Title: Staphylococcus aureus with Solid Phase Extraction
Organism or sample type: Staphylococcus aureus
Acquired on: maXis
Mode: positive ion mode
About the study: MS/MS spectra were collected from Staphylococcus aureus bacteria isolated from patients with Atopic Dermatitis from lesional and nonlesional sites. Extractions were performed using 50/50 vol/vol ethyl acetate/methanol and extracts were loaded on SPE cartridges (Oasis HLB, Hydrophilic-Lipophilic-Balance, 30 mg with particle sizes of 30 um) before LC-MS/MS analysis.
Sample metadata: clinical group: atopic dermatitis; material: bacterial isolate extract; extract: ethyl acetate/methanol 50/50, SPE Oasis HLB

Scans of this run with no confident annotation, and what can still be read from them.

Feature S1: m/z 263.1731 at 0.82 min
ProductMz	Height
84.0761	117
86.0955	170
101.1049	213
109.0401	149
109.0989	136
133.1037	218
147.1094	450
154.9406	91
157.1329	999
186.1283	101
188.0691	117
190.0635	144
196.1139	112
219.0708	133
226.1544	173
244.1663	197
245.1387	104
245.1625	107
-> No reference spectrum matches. No confident formula. Losses from the precursor: H2O to 245.1625. Low-mass fragments fit 86.0955 C5H12N+.

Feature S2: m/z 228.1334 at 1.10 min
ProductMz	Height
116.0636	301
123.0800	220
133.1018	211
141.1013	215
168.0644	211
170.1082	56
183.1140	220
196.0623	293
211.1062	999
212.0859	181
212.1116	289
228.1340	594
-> Best ion formula, uncertain: C10H18N3O3+. The call may need more than this one scan.
Peaks: m/z 228.1340 C10H18N3O3+ precursor | m/z 211.1062 C10H15N2O3+ (loss of NH3) | m/z 183.1140 C9H15N2O2+ (loss of CH3NO) | m/z 168.0644 C8H10NO3+ (loss of C2H8N2) | m/z 141.1013 C7H13N2O+ (loss of C3H5NO2) | m/z 123.0800 C8H11O+ (loss of C2H7N3O2)
Chance of each structure for C10H17N3O3 [M+H]+: Cordycedipeptide A, CCC(C)C1NC(=O)C(CC(N)=O)NC1=O, p=0.22 | CC(C)CC1NC(=O)C(CC(N)=O)NC1=O, p=0.08 | something else, p=0.70

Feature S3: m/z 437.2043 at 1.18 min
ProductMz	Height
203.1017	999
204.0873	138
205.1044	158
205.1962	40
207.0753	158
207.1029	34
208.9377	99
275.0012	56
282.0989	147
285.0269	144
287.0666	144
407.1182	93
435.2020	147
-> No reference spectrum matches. Candidate ion formulas, none certain: C25H29N2O5+, score 0.09.

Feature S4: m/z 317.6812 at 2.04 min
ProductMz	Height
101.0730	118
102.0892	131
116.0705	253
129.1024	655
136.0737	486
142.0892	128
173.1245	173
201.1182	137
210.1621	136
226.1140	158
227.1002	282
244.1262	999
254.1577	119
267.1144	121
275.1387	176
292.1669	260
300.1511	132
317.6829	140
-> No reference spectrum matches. No confident formula. Low-mass fragments fit 116.0705 C5H10NO2+.

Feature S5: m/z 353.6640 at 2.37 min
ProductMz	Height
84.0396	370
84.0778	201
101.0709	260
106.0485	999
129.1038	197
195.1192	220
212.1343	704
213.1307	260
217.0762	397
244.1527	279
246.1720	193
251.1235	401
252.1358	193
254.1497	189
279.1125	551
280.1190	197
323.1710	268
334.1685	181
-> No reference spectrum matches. No confident formula. Low-mass fragments fit 106.0485 C3H8NO3+, 101.0709 C4H9N2O+.

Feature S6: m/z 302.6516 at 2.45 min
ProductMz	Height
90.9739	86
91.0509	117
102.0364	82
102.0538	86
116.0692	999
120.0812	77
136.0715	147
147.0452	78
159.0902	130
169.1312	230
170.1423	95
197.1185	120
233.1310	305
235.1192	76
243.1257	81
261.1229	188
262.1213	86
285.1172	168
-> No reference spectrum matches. No confident formula. Low-mass fragments fit 102.0538 C4H8NO2+.

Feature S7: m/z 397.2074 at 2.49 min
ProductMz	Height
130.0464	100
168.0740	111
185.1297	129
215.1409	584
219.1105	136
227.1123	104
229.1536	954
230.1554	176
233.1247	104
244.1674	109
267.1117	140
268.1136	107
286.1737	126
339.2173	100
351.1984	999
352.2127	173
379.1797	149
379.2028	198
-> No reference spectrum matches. Candidate ion formulas, none certain: C18H29N4O6+, score 0.16.

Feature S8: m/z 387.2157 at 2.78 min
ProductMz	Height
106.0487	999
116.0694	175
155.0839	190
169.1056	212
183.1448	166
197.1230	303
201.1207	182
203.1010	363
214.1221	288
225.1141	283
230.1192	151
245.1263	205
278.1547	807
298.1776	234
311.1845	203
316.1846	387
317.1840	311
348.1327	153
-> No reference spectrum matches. No confident formula. Low-mass fragments fit 116.0694 C5H10NO2+, 106.0487 C3H8NO3+.

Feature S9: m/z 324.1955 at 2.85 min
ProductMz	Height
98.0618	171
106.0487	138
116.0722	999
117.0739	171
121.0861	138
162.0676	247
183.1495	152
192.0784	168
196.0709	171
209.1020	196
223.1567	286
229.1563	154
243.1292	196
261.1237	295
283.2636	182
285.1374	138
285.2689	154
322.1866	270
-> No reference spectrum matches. No confident formula. Low-mass fragments fit 106.0487 C3H8NO3+.

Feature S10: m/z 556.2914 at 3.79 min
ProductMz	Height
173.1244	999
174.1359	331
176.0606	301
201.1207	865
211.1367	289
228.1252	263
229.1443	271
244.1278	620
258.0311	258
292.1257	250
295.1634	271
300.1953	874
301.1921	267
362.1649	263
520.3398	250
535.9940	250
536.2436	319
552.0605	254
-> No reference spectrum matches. No confident formula.

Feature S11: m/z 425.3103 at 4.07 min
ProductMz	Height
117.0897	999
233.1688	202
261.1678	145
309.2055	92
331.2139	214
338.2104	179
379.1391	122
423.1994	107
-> Likely PPG (7), CC(O)COC(C)COC(C)COC(C)COC(C)COC(C)COC(C)CO (C21H44O8, [M+H]+).
Peaks: m/z 309.2055 C18H29O4+ (loss of C3H16O4) | m/z 117.0897 C6H13O2+
Chance of each structure for C21H44O8 [M+H]+: PPG (7), CC(O)COC(C)COC(C)COC(C)COC(C)COC(C)COC(C)CO, p=0.76 | CC(O)COCC(C)OCC(C)OCC(C)OCC(C)OCC(C)OCC(C)O, p=0.03 | something else, p=0.21

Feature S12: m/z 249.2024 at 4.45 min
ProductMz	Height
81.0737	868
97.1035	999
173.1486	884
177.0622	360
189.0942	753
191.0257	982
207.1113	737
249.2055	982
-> Best ion formula, uncertain: C13H29O4+. This scan alone may not settle the call. Much of the strong signal is not assigned to this ion.

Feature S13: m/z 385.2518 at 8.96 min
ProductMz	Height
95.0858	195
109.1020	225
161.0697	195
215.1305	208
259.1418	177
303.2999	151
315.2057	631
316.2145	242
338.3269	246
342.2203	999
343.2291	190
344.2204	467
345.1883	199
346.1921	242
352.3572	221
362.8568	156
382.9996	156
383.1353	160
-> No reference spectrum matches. No confident formula. Low-mass fragments fit 109.1020 C8H13+, 95.0858 C7H11+.
